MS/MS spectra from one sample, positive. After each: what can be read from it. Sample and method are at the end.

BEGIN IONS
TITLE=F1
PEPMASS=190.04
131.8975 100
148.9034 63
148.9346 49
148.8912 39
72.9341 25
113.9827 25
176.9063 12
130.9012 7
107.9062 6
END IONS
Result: Likely inorganic or metal-containing ion. (p = 0.80). tR 5.6 min.

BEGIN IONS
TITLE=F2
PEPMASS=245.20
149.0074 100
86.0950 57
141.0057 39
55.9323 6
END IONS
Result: Likely inorganic or metal-containing ion. A better scan would help confirm this. (p = 0.78). tR 5.6 min.

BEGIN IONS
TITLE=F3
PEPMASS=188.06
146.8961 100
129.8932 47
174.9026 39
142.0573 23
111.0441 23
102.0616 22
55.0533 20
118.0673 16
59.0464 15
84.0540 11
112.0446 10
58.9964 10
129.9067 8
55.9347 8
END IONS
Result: Likely inorganic or metal-containing ion. A better scan would help confirm this. (p = 0.78). tR 5.6 min.

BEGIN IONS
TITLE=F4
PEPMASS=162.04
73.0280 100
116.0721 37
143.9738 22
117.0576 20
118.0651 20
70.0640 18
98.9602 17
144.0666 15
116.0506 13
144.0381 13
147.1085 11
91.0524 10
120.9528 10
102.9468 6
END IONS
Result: No confident formula. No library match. tR 5.6 min.

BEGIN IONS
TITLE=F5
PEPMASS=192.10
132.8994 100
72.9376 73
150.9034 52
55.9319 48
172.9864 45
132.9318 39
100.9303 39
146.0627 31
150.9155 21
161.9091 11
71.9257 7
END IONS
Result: Likely inorganic or metal-containing ion. (p = 0.80). tR 5.6 min.

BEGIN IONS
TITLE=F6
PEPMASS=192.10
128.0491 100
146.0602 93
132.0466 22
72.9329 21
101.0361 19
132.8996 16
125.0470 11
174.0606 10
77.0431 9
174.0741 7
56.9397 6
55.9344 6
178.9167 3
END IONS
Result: Likely inorganic or metal-containing ion. A better scan would help confirm this. (p = 0.78) The spectrum may be mixed. tR 5.6 min.

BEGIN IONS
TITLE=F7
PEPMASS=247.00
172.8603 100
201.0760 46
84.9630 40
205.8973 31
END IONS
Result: Likely inorganic or metal-containing ion. A better scan would help confirm this. (p = 0.78). tR 5.5 min.

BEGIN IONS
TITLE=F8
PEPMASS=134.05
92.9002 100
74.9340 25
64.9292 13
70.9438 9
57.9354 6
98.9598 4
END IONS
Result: Likely inorganic or metal-containing ion. (p = 0.80). tR 5.6 min.

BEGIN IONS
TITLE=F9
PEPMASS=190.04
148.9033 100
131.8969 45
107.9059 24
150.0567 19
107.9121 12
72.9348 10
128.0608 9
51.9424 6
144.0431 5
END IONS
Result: Likely inorganic or metal-containing ion. (p = 0.80). tR 5.6 min.

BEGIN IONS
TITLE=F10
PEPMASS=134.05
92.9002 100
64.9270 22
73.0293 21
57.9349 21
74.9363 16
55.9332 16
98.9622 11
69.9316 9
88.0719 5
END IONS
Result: Likely inorganic or metal-containing ion. A better scan would help confirm this. (p = 0.78). tR 5.6 min.

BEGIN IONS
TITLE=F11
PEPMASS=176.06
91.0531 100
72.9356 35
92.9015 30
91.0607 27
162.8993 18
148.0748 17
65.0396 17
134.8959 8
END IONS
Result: Likely inorganic or metal-containing ion. A better scan would help confirm this. (p = 0.78). tR 5.6 min.

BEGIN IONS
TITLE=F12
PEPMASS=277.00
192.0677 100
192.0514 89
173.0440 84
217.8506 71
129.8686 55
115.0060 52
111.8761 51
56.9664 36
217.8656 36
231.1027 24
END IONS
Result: Likely inorganic or metal-containing ion. A better scan would help confirm this. (p = 0.78). tR 5.6 min.

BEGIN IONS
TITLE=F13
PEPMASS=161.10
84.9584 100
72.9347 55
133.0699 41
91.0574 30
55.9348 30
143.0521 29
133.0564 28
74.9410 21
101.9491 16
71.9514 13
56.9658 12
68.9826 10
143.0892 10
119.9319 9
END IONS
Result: Likely inorganic or metal-containing ion. A better scan would help confirm this. (p = 0.78). tR 5.6 min.

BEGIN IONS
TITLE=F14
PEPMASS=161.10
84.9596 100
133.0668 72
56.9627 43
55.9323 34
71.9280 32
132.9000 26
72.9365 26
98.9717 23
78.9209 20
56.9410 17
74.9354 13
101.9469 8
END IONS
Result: Likely inorganic or metal-containing ion. A better scan would help confirm this. (p = 0.78). tR 5.6 min.

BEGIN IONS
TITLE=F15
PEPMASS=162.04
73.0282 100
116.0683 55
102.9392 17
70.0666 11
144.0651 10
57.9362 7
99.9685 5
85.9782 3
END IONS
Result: No confident formula. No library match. tR 5.5 min.

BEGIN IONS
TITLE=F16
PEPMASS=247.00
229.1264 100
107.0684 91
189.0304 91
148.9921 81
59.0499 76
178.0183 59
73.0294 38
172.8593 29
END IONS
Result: Likely inorganic or metal-containing ion. A better scan would help confirm this. (p = 0.78). tR 5.6 min.

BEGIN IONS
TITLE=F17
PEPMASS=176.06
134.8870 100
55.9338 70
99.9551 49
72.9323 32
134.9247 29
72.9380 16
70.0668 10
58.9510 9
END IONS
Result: Likely inorganic or metal-containing ion. A better scan would help confirm this. (p = 0.78). tR 5.5 min.

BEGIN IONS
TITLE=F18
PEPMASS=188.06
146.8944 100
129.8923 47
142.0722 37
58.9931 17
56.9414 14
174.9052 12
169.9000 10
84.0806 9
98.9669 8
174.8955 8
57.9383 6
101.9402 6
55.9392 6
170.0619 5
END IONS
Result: Likely inorganic or metal-containing ion. A better scan would help confirm this. (p = 0.78). tR 5.6 min.

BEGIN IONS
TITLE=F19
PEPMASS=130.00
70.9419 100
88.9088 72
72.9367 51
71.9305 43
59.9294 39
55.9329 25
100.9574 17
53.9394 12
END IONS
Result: Likely inorganic or metal-containing ion. (p = 0.80). tR 5.6 min.

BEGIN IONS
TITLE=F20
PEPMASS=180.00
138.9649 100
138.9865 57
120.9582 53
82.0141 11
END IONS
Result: Likely inorganic or metal-containing ion. A better scan would help confirm this. (p = 0.78). tR 5.6 min.

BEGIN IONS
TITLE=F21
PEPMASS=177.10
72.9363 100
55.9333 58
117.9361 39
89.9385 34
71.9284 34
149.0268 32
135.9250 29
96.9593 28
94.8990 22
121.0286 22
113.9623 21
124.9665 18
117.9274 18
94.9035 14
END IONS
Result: Likely inorganic or metal-containing ion. (p = 0.80). tR 5.6 min.

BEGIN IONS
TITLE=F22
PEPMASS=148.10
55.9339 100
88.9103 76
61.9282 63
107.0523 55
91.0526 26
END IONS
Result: Likely inorganic or metal-containing ion. A better scan would help confirm this. (p = 0.78). tR 5.6 min.

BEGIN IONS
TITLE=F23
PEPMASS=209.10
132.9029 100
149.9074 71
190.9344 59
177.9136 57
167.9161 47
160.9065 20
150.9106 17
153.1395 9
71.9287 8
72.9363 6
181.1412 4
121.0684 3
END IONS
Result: Likely inorganic or metal-containing ion. (p = 0.80). tR 5.6 min.

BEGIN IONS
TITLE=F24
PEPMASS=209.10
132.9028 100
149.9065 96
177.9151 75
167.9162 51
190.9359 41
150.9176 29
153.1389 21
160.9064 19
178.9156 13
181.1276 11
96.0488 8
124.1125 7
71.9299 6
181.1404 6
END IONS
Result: Likely inorganic or metal-containing ion. (p = 0.80). tR 5.5 min.

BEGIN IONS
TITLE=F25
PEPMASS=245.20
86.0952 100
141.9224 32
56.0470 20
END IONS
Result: Likely inorganic or metal-containing ion. A better scan would help confirm this. (p = 0.78). tR 5.5 min.

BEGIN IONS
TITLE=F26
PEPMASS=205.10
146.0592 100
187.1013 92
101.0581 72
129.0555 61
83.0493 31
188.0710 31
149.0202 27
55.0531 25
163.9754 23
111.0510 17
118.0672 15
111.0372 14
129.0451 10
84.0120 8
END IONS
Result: Likely inorganic or metal-containing ion. A better scan would help confirm this. (p = 0.78). tR 5.6 min.

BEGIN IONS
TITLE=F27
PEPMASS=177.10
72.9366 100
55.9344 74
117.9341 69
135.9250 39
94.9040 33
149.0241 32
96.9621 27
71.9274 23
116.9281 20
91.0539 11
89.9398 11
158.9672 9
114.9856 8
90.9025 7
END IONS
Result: Likely inorganic or metal-containing ion. (p = 0.80). tR 5.6 min.

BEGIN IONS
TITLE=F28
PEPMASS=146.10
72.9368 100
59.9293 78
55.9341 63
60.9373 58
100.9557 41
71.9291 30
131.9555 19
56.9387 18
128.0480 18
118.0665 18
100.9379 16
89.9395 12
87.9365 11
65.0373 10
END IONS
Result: Likely inorganic or metal-containing ion. (p = 0.80). tR 5.6 min.

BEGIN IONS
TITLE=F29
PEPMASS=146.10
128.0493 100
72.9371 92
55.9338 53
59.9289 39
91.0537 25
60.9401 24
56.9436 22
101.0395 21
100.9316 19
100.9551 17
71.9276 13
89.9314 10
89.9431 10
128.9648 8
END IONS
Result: Likely inorganic or metal-containing ion. A better scan would help confirm this. (p = 0.78). tR 5.6 min.

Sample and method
Sample origin: Mus musculus
Mass spectrometer: ABI Sciex 5600 TripleTOF
Run details: material: serum; genotype: wild type; treatment: PCB126; chromatography: Reversed phase; ACQUITY UPLC BEH C18 (100 x 2.1mm,1.7um)
Dataset: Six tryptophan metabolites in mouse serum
